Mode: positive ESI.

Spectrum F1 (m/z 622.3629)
89.0593=100(C4H9O2+) 133.0856=80(C6H13O3+) 177.1115=12(C8H17O4+) 87.0436=9(C4H7O2+) 107.0699=7(C4H11O3+)
C26H56NO15+; most likely C26H52O15 as [M+NH4]+. No structure assigned. Observed at 6.3 min.
Ranked candidates for C26H52O15 [M+NH4]+: 0.10 CC1OC(OCCOCCOCCOCCOCCOCCOCCOCCOCCOCCO)C(O)C(O)C1O (in silico); 0.03 OCCOCCOCCOCCOCCOCCOCCOCCOCCOCCOC1CC(O)C(O)C(CO)O1 (in silico); 0.87 something else

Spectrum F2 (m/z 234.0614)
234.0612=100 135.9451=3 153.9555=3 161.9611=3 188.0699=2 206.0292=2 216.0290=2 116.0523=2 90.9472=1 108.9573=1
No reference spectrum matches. No formula scored well. Mass differences fit C2H4 to 206.0292. Observed at 1.6 min.

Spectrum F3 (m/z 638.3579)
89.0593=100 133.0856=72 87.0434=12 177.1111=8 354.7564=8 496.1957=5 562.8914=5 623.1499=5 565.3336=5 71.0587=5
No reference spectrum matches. No formula scored well. By mass alone: 133.0856 C6H13O3+, 89.0593 C4H9O2+, 87.0434 C4H7O2+. Observed at 5.4 min.

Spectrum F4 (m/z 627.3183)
627.3189=100(C26H52NaO15+ (precursor)) 481.2613=89(C20H42NaO11+) 482.2636=8
Ion formula probably C26H52NaO15+. This ion alone may not settle the call. Observed at 6.3 min.

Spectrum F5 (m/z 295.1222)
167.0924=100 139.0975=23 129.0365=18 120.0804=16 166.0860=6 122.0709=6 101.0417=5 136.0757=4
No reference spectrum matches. Ranked ion formulas (unconfirmed): C13H19N4O2S+ 0.66. Top candidate: [M+H]+ of C13H18N4O2S. Assuming C13H19N4O2S+: peaks explained: 167.0924 C7H11N4O+, 166.0860 C9H12NO2+, 139.0975 C6H11N4+, 136.0757 C8H10NO+, 129.0365 C6H9OS+, 122.0709 C6H8N3+, 120.0804 C8H10N+, 101.0417 C5H9S+. Observed at 3.1 min.

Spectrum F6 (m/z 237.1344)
237.1343=100(C11H17N4O2+ (precursor)) 209.1391=81(C10H17N4O+) 122.0709=29(C6H8N3+) 124.0866=12(C6H10N3+) 123.0787=11(C6H9N3+•) 81.0443=6(C4H5N2+) 192.1127=6(C10H14N3O+) 219.1245=3
C11H17N4O2+; most likely C11H16N4O2 as [M+H]+. No structure assigned. Observed at 0.8 min.
Ranked candidates for C11H16N4O2 [M+H]+: 0.16 CC(=O)C(C)N(C=O)Cc1cnc(C)nc1N (in silico); 0.04 CC(=CCO)N(C=O)Cc1cnc(C)nc1N (in silico); 0.80 something else

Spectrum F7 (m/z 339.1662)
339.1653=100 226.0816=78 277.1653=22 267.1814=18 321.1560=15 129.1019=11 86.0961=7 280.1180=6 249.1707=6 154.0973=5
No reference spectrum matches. Ranked ion formulas (unconfirmed): C15H23N4O5+ 0.86. Top candidate: [M+H]+ of C15H22N4O5. Assuming C15H23N4O5+: assigned ions: 321.1560 C15H21N4O4+, 280.1180 C14H18NO5+, 277.1653 C14H21N4O2+, 267.1814 C13H23N4O2+, 249.1707 C13H21N4O+, 226.0816 C9H12N3O4+, 154.0973 C7H12N3O+, 129.1019 C6H13N2O+, 86.0961 C5H12N+. Mass differences fit H2O to 321.1560. Observed at 2.7 min.

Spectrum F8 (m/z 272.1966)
226.1911=100(C12H24N3O+) 272.1978=49(C13H26N3O3+ (precursor)) 88.0866=43(C3H10N3+) 139.1114=9(C9H15O+) 121.1009=8(C9H13+) 210.1962=8(C12H24N3+) 81.0696=6(C6H9+) 101.0597=4(C5H9O2+)
Ion formula probably C13H26N3O3+. Observed at 4.0 min.

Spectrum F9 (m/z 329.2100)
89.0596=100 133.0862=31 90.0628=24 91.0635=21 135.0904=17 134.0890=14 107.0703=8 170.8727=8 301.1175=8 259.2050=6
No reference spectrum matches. No formula scored well. By mass alone: 133.0862 C6H13O3+, 107.0703 C4H11O3+, 89.0596 C4H9O2+. Observed at 4.5 min.

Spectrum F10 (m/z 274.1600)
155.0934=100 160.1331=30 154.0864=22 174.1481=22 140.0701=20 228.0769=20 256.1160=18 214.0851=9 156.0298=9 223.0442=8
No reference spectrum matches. No formula scored well. By mass alone: 174.1481 C9H20NO2+, 160.1331 C8H18NO2+, 154.0864 C8H12NO2+. Observed at 4.7 min.

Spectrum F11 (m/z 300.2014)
89.0594=100(C4H9O2+) 133.0857=75(C6H13O3+) 232.1736=36 231.1695=15 154.1228=12(C9H16NO+) 155.1261=12 114.0913=12 172.1521=11 107.0699=11(C4H11O3+) 171.1499=9
Likely Hexaethylene glycol, OCCOCCOCCOCCOCCOCCO (C12H26O7, [M+NH4]+). This scan alone may not settle the call. Observed at 3.7 min.
Ranked candidates for C12H26O7 [M+NH4]+: 0.84 Hexaethylene glycol, OCCOCCOCCOCCOCCOCCO; 0.16 something else

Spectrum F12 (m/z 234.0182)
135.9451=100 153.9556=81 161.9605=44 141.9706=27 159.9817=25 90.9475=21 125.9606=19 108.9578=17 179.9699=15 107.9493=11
Likely inorganic or metal-containing ion. Observed at 2.0 min.

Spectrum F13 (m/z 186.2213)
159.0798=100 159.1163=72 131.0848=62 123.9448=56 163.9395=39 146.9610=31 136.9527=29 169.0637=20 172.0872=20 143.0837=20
Ion formula probably C12H28N+. Some main peaks are unassigned, so the spectrum may be mixed. Observed at 5.0 min.

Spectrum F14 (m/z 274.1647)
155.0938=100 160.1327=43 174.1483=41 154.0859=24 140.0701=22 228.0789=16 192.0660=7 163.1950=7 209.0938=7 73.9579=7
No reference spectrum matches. Ranked ion formulas (unconfirmed): C13H24NO5+ 0.67. Top candidate: [M+H]+ of C13H23NO5. Assuming C13H24NO5+: assigned ions: 174.1483 C9H20NO2+, 160.1327 C8H18NO2+, 154.0859 C8H12NO2+, 140.0701 C7H10NO2+. Observed at 4.7 min.

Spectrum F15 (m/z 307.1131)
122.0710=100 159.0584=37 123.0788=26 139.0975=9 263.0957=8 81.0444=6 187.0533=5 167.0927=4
Composition C11H19N2O8+; not identified further. This scan alone may not settle the call. Some main peaks are unassigned, so the spectrum may be mixed. Observed at 1.1 min.

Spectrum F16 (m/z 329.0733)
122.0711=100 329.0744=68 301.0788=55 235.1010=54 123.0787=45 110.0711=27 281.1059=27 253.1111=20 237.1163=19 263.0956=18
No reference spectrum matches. Ranked ion formulas (unconfirmed): C12H17N4O3S2+ 0.45. Mass differences fit CO to 301.0788. By mass alone: 122.0711 C6H8N3+, 110.0711 C5H8N3+. Observed at 2.4 min.

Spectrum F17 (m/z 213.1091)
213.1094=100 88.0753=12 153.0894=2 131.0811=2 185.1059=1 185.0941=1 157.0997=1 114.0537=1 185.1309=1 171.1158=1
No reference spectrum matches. No formula scored well. By mass alone: 88.0753 C4H10NO+. Observed at 8.0 min.

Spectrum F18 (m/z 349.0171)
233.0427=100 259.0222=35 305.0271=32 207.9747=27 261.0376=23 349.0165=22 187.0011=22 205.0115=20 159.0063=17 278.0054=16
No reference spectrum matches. No formula scored well. Mass differences fit CO2 to 305.0271. Observed at 0.9 min.

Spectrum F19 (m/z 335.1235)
245.0918=100(C13H13N2O3+) 271.1079=89(C15H15N2O3+) 229.0984=48 243.1137=48 287.1028=42(C15H15N2O4+) 259.1087=36 189.0750=30(C8H13O5+) 289.1198=29 281.0919=24(C16H13N2O3+) 317.1086=23
C16H19N2O6+; most likely C16H18N2O6 as [M+H]+. No structure assigned. This scan alone may not settle the call. Observed at 4.4 min.

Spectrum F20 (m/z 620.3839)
73.0281=100(C3H5O2+) 89.0593=87(C4H9O2+) 133.0854=49(C6H13O3+) 87.0432=11(C4H7O2+) 131.0691=8(C6H11O3+) 177.1107=7 86.0956=7 107.0696=6(C4H11O3+) 552.0672=4 288.3345=4
C27H58NO14+; most likely C27H54O14 as [M+NH4]+. No structure assigned. Observed at 8.0 min.
Ranked candidates for C27H54O14 [M+NH4]+: 0.33 CCOC(=O)CCOCCOCCOCCOCCOCCOCCOCCOCCOCCOCCOCCO; 0.16 OCCOCCOCCOCCOCCOCCOCCOCCOCCOCCOCCOCCOCC1CO1; 0.51 something else

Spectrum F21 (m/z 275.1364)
275.1363=100(C13H20N2NaO3+ (precursor)) 230.0782=94(C11H13NNaO3+) 257.0918=4
C13H20N2NaO3+; most likely C13H20N2O3 as [M+Na]+. No structure assigned. This ion alone may not settle the call. Observed at 3.6 min.

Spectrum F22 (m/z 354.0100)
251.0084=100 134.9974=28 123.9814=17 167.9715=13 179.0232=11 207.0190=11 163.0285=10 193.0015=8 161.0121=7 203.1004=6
Likely iron adduct ion: FeC9H16NO10+. Observed at 1.0 min.

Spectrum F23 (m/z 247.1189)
247.1198=100(C12H15N4O2+ (precursor)) 202.0972=39(C11H12N3O+) 219.1236=31(C11H15N4O+) 174.1022=9(C10H12N3+) 161.0708=3(C9H9N2O+) 203.1178=3 229.0966=2 146.1161=2
C12H15N4O2+; most likely C12H14N4O2 as [M+H]+. No structure assigned. Observed at 2.9 min.

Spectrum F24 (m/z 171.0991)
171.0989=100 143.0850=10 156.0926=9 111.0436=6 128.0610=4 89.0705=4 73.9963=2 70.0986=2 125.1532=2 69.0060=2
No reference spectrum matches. No formula scored well. By mass alone: 111.0436 C6H7O2+. Observed at 4.1 min.

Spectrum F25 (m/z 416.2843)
89.0593=100(C4H9O2+) 133.0856=77(C6H13O3+) 177.1117=11(C8H17O4+) 107.0698=7(C4H11O3+) 134.0887=4
C18H42NO9+; most likely C18H38O9 as [M+NH4]+. No structure assigned. Likely class: Organooxygen compounds. Observed at 5.0 min.
Ranked candidates for C18H38O9 [M+NH4]+: 0.41 3,6,9,12,15,18,21,24-octaoxahexacosan-1-ol, CCOCCOCCOCCOCCOCCOCCOCCOCCO; 0.59 something else

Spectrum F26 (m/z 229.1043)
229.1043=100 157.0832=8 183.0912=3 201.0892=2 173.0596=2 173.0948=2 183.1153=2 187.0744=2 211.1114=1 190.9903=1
Ion formula probably C9H18NaO5+. The call may need more than this one scan. Observed at 4.3 min.

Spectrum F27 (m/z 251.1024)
251.1027=100(C12H15N2O4+ (precursor)) 146.0597=69(C9H8NO+) 233.0916=25(C12H13N2O3+) 223.1540=18 88.0390=17(C3H6NO2+) 167.0927=16(C9H13NO2+•) 206.1006=13 205.0958=9(C11H13N2O2+) 122.0702=8 233.1275=6
C12H15N2O4+; most likely C12H14N2O4 as [M+H]+. No structure assigned. Observed at 1.6 min.

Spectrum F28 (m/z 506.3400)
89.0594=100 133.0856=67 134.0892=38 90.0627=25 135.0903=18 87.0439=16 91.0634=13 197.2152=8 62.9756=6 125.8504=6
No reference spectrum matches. No formula scored well. By mass alone: 133.0856 C6H13O3+, 89.0594 C4H9O2+, 87.0439 C4H7O2+. Observed at 6.0 min.

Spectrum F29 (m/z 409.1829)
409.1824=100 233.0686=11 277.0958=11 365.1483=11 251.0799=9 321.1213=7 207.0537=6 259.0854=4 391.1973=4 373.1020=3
Ion formula probably C16H34KO9+. This ion alone may not settle the call. Observed at 4.9 min.

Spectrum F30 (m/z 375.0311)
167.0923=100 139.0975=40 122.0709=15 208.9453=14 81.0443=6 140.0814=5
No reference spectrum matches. No formula scored well. By mass alone: 167.0923 C7H11N4O+, 140.0814 C6H10N3O+, 139.0975 C6H11N4+, 122.0709 C6H8N3+, 81.0443 C4H5N2+. Observed at 3.0 min.

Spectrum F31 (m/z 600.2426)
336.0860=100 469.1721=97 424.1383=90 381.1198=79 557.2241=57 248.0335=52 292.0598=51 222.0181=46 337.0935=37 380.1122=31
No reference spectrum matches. Ranked ion formulas (unconfirmed): C31H38NO11+ 0.62. Assuming C31H38NO11+: main product ions: 424.1383 C23H22NO7+, 380.1122 C21H18NO6+, 336.0860 C19H14NO5+, 292.0598 C17H10NO4+. Observed at 6.9 min.

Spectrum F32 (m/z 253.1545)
208.0963=100(C11H14NO3+) 154.0859=22(C8H12NO2+) 72.0440=14(C3H6NO+) 180.1016=8(C10H14NO2+)
C13H21N2O3+; most likely C13H20N2O3 as [M+H]+. No structure assigned. Observed at 3.1 min.
Ranked candidates for C13H20N2O3 [M+H]+: 0.06 COc1ccc(OC(=O)N(C)C)c(CN(C)C)c1; 0.04 COc1ccc(CN(C)C)c(OC(=O)N(C)C)c1; 0.90 something else

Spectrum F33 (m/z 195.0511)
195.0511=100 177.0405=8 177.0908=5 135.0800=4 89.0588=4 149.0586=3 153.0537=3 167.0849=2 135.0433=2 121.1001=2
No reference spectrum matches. No formula scored well. Mass differences fit H2O to 177.0405. Observed at 2.5 min.

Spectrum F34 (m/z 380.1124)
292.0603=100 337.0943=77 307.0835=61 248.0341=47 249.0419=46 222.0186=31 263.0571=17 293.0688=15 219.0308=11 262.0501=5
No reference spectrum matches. Ranked ion formulas (unconfirmed): C21H18NO6+ 0.88. Top candidate: [M+H]+ of C21H17NO6. Observed at 4.4 min.

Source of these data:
Source given for the study: environmental samples
Acquired on: Q Exactive
Preparation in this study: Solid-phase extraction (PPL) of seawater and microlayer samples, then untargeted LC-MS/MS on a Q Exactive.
Sample: extract: solid-phase extraction (PPL); setting: seaspray mesocosm; material: sea surface microlayer
Data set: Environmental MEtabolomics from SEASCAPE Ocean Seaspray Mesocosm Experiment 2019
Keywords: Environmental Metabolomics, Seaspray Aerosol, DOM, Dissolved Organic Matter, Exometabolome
